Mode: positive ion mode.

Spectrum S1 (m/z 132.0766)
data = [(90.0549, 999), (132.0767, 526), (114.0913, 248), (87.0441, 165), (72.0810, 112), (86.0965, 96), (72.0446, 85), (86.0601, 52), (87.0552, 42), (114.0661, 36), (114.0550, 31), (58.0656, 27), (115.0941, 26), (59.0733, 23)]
Likely Creatine, CN(CC(=O)O)C(=N)N (C4H9N3O2, [M+H]+). Class: Carboxylic acids and derivatives. Estimated probability 0.78. It comes off at 0.3 min.
Assigned peaks: 132.0767 C4H10N3O2+ precursor | 90.0549 C3H8NO2+ (CH2N2 lost) | 87.0552 C3H7N2O+ (CH3NO lost) | 72.0446 C3H6NO+ (CH4N2O lost)
Chance of each structure for C4H9N3O2 [M+H]+: Creatine, CN(CC(=O)O)C(=N)N 78% | something else 22%

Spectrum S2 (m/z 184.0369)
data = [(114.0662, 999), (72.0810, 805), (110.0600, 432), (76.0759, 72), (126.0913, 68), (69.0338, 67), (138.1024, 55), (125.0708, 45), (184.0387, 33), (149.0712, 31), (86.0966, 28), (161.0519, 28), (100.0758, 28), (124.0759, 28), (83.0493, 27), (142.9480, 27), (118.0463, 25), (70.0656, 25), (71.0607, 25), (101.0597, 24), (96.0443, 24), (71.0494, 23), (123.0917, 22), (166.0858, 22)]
Likely formula C6H11NO3 ([M+K]+, ion C6H11KNO3+). This ion alone may not settle the call. Estimated probability 0.70. It comes off at 0.3 min.
Assigned peaks: 184.0387 C6H11KNO3+ precursor | 110.0600 C6H8NO+ (H3KO2 lost) | 76.0759 C3H10NO+ | 72.0810 C4H10N+ | 69.0338 C4H5O+

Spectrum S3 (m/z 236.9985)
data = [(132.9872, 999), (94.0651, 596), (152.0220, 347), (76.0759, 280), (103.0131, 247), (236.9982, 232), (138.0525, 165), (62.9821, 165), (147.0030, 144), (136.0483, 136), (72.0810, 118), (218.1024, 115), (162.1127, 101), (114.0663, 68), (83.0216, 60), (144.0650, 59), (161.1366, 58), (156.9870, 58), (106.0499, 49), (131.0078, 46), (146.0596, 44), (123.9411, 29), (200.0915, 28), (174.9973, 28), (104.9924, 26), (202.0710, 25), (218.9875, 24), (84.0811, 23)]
Reads as inorganic or metal-containing ion. A better scan would help confirm this. Estimated probability 0.78. It comes off at 0.3 min.

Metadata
Organism: Homo sapiens
Acquired on: Q Exactive
Preparation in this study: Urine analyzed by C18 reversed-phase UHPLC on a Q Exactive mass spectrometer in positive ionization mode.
Run details: method: C18 RP-UHPLC positive mode, Q Exactive; clinical group: type 1 diabetes; material: urine
Data set: SEED Grants - - Urine
